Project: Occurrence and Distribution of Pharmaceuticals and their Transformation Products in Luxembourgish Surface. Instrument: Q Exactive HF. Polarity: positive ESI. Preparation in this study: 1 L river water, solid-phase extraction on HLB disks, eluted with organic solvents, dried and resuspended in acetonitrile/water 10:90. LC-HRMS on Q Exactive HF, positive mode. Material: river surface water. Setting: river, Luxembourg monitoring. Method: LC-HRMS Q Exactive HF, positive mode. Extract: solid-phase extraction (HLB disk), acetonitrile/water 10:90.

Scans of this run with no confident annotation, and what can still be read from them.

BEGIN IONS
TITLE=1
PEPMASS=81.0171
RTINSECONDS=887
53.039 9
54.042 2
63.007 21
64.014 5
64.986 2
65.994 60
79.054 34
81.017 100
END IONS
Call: Neutral losses: H2O to 63.007. Formula: undetermined. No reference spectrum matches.

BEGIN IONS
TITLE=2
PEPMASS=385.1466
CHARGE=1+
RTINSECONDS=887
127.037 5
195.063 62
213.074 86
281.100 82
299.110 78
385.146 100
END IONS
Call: Likely CC(O)CC(=O)OC(C)CC(=O)OC(C)CC(=O)OC(C)CC(=O)O (C16H26O9, [M+Na]+). Class: Carboxylic acids and derivatives.
Chance of each structure for C16H26O9 [M+Na]+: CC(O)CC(=O)OC(C)CC(=O)OC(C)CC(=O)OC(C)CC(=O)O 0.78; not listed 0.22
Fragment ions: 385.146 precursor; 299.110 C12H20NaO7+ (C4H6O2 lost); 281.100 C12H18NaO6+; 213.074 C8H14NaO5+; 195.063 C8H12NaO4+; 127.037 C4H8NaO3+

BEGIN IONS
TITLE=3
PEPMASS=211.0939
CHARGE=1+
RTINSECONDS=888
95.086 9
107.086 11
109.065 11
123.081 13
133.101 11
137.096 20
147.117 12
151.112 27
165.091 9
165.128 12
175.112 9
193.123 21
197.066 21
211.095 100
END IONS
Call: Best ion formula, uncertain: C9H16NaO4+.

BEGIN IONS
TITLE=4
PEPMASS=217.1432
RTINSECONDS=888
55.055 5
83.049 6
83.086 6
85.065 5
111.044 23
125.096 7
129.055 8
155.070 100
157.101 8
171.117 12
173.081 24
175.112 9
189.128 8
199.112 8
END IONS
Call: Likely formula C11H20O4 ([M+H]+, ion C11H21O4+).
Fragment ions: 173.081 C8H13O4+ (C3H8 lost); 155.070 C8H11O3+ (C3H10O lost); 129.055 C6H9O3+ (C5H12O lost); 125.096 C8H13O+ (C3H8O3 lost); 111.044 C6H7O2+; 85.065 C5H9O+; 83.086 C6H11+; 83.049 C5H7O+; 55.055 C4H7+

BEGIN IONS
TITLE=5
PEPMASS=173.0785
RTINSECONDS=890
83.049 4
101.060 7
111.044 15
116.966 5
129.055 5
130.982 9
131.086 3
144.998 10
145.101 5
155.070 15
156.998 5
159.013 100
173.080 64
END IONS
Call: By mass alone: 129.055 C6H9O3+, 101.060 C5H9O2+. Formula: undetermined. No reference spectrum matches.

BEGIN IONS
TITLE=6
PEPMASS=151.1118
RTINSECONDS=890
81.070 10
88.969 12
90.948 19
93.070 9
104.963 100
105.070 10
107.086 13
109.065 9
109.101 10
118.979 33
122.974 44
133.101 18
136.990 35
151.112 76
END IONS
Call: Best ion formula, uncertain: C10H15O+. Some main peaks are unassigned, so the spectrum may be mixed.

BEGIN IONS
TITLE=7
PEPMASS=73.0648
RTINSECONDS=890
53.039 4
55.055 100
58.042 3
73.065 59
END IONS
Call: Likely formula C4H8O ([M+H]+, ion C4H9O+). Class: Organooxygen compounds.
Chance of each structure for C4H8O [M+H]+: Butanone, CCC(C)=O 0.47; 2-methylpropanal, CC(C)C=O 0.11; not listed 0.42
Fragment ions: 73.065 precursor; 55.055 C4H7+ (H2O lost)

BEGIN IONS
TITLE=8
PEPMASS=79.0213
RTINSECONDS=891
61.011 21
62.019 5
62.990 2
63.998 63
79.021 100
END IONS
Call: Best structure, with high confidence: Dimethyl sulfoxide, C[S+](C)[O-] (C2H6OS, [M+H]+).
Chance of each structure for C2H6OS [M+H]+: Dimethyl sulfoxide, C[S+](C)[O-] 0.90; not listed 0.10
Fragment ions: 79.021 precursor; 61.011 C2H5S+ (H2O lost)

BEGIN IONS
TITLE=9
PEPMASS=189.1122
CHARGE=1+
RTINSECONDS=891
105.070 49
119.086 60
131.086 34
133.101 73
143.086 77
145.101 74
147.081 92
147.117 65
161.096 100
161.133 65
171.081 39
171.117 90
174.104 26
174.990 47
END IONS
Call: Likely formula C9H16O4 ([M+H]+, ion C9H17O4+).

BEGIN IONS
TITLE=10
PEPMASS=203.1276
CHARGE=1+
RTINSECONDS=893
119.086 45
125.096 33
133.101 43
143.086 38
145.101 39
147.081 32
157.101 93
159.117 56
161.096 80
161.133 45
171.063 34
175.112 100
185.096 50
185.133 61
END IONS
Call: Ion formula C10H19O4+; adduct and structure open. This scan alone may not settle the call.

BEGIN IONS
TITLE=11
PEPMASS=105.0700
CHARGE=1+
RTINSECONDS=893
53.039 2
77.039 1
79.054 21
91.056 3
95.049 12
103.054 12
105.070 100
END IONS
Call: Ion formula C8H9+; adduct and structure open.

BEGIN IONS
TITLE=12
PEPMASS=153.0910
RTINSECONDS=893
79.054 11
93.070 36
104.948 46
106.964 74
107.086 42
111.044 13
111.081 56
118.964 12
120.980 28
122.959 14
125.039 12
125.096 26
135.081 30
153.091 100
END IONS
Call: Ion formula C9H13O2+; adduct and structure open.
Fragment ions: 153.091 precursor; 135.081 C9H11O+ (H2O lost); 125.096 C8H13O+ (CO lost); 111.081 C7H11O+ (C2H2O lost); 111.044 C6H7O2+ (C3H6 lost); 107.086 C8H11+ (CH2O2 lost); 93.070 C7H9+ (C2H4O2 lost); 79.054 C6H7+ (C3H6O2 lost)

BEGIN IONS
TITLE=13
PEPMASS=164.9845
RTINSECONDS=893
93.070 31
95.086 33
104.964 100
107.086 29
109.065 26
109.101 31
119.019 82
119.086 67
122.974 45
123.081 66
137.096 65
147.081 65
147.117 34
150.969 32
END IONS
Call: Probably not a sample metabolite as such: iron adduct ion, FeC3H9O4+. This scan alone may not settle the call.

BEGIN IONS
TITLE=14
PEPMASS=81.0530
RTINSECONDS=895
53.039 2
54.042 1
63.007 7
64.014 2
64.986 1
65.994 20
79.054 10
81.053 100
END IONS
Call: Best ion formula, uncertain: C5H6N+. The selected precursor is its M+1 isotope peak.

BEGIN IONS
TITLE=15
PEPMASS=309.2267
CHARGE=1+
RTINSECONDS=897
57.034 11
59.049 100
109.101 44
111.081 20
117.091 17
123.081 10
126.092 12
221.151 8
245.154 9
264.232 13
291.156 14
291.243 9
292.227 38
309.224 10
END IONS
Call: Likely formula C15H32O6 ([M+H]+, ion C15H33O6+). This scan alone may not settle the call.
Chance of each structure for C15H32O6 [M+H]+: PPG (5), CC(O)COC(C)COC(C)COC(C)COC(C)CO 0.30; CC(O)COCC(C)OC(C)COCC(C)OC(C)CO 0.06; CC(O)COC(C)COCC(C)OCC(C)OCC(C)O 0.05; not listed 0.59
Fragment ions: 309.224 precursor; 123.081 C8H11O+; 117.091 C6H13O2+; 111.081 C7H11O+; 109.101 C8H13+; 59.049 C3H7O+; 57.034 C3H5O+

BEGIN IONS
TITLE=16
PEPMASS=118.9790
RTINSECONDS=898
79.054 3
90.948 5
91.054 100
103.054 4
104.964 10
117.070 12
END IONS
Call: Formula: undetermined. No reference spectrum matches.

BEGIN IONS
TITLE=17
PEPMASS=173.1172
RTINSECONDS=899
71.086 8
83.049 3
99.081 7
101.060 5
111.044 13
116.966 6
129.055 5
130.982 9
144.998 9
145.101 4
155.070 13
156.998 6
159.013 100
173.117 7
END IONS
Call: Best ion formula, uncertain: C9H17O3+. Another ion of the same compound would help confirm this.

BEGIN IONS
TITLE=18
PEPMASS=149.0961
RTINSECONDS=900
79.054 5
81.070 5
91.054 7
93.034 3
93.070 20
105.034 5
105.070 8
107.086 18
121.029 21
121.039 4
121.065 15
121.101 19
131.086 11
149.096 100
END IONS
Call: Ion formula C10H13O+; adduct and structure open.
Fragment ions: 149.096 precursor; 131.086 C10H11+ (H2O lost); 121.101 C9H13+ (CO lost); 121.065 C8H9O+ (C2H4 lost); 107.086 C8H11+ (C2H2O lost); 105.070 C8H9+ (C2H4O lost); 105.034 C7H5O+ (C3H8 lost); 93.070 C7H9+ (C3H4O lost); 93.034 C6H5O+ (C4H8 lost); 91.054 C7H7+ (C3H6O lost); 81.070 C6H9+ (C4H4O lost); 79.054 C6H7+ (C4H6O lost)

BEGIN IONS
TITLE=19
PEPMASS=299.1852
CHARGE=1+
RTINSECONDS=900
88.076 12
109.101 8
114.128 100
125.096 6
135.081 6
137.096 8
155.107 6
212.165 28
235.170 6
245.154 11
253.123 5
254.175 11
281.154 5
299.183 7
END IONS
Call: Ion formula C16H27O5+; adduct and structure open. Another ion of the same compound would help confirm this. Some main peaks are unassigned, so the spectrum may be mixed.

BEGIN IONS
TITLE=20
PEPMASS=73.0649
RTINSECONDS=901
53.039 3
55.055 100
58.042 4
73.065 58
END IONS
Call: Likely formula C4H8O ([M+H]+, ion C4H9O+). Class: Organooxygen compounds.
Chance of each structure for C4H8O [M+H]+: Butanone, CCC(C)=O 0.47; 2-methylpropanal, CC(C)C=O 0.11; not listed 0.42
Fragment ions: 73.065 precursor; 55.055 C4H7+ (H2O lost)

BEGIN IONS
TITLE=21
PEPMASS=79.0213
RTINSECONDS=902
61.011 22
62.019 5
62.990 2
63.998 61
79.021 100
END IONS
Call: Best structure, with high confidence: Dimethyl sulfoxide, C[S+](C)[O-] (C2H6OS, [M+H]+).
Chance of each structure for C2H6OS [M+H]+: Dimethyl sulfoxide, C[S+](C)[O-] 0.90; not listed 0.10
Fragment ions: 79.021 precursor; 61.011 C2H5S+ (H2O lost)

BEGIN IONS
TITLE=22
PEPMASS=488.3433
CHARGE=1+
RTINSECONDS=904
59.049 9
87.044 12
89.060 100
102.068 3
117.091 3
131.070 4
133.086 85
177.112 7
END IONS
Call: Likely formula C22H46O10 ([M+NH4]+, ion C22H50NO10+). Class: Organooxygen compounds.
Chance of each structure for C22H46O10 [M+NH4]+: CC(C)(C)OCCOCCOCCOCCOCCOCCOCCOCCOCCO 0.34; CCCCOCCOCCOCCOCCOCCOCCOCCOCCOCCO 0.13; CCC(C)OCCOCCOCCOCCOCCOCCOCCOCCOCCO 0.07; CC(C)COCCOCCOCCOCCOCCOCCOCCOCCOCCO 0.03; not listed 0.43
Fragment ions: 177.112 C8H17O4+; 133.086 C6H13O3+; 89.060 C4H9O2+; 87.044 C4H7O2+; 59.049 C3H7O+

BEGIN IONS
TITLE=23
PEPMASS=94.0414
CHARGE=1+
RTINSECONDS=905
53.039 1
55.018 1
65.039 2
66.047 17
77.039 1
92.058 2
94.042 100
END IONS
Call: Neutral losses: CO to 66.047. By mass alone: 65.039 C5H5+, 53.039 C4H5+. Formula: undetermined. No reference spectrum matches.

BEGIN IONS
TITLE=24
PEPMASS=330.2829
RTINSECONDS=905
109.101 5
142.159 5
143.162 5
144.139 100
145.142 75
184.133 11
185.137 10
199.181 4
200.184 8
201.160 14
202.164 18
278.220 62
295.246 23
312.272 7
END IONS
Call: Neutral losses: H2O + NH3 to 295.246. By mass alone: 144.139 C8H18NO+, 142.159 C9H20N+. Formula: undetermined. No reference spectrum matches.

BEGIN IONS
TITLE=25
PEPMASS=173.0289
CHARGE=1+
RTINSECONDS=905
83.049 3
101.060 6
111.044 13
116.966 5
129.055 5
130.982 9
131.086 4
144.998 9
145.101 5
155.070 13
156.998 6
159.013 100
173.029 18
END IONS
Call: By mass alone: 101.060 C5H9O2+. Formula: undetermined. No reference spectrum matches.

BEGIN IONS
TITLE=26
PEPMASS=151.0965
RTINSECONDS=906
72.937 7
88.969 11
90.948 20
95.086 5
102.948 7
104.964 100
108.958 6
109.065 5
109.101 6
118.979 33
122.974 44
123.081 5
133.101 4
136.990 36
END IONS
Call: Likely formula C6H14O4 ([M+H]+, ion C6H15O4+). Some main peaks are unassigned, so the spectrum may be mixed.

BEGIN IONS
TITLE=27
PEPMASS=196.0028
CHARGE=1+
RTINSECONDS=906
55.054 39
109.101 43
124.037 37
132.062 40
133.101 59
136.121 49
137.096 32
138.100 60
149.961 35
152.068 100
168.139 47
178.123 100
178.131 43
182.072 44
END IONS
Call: Probably not a sample metabolite as such: iron adduct ion, FeC4H12O5+. This scan alone may not settle the call.

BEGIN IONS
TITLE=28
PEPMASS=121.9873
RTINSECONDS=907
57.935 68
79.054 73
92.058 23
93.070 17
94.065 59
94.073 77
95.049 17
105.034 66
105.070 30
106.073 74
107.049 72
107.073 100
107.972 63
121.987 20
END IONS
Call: Formula: undetermined. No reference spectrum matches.

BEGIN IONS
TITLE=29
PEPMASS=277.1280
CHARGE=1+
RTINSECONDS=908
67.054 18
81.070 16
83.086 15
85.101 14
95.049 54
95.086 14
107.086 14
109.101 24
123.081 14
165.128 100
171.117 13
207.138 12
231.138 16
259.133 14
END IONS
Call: Likely Triethyl citrate, CCOC(=O)CC(O)(CC(=O)OCC)C(=O)OCC (C12H20O7, [M+H]+). This scan alone may not settle the call.
Chance of each structure for C12H20O7 [M+H]+: Triethyl citrate, CCOC(=O)CC(O)(CC(=O)OCC)C(=O)OCC 0.74; not listed 0.26
Fragment ions: 165.128 C11H17O+; 123.081 C8H11O+; 109.101 C8H13+; 107.086 C8H11+; 95.086 C7H11+; 95.049 C6H7O+; 85.101 C6H13+; 83.086 C6H11+; 81.070 C6H9+; 67.054 C5H7+
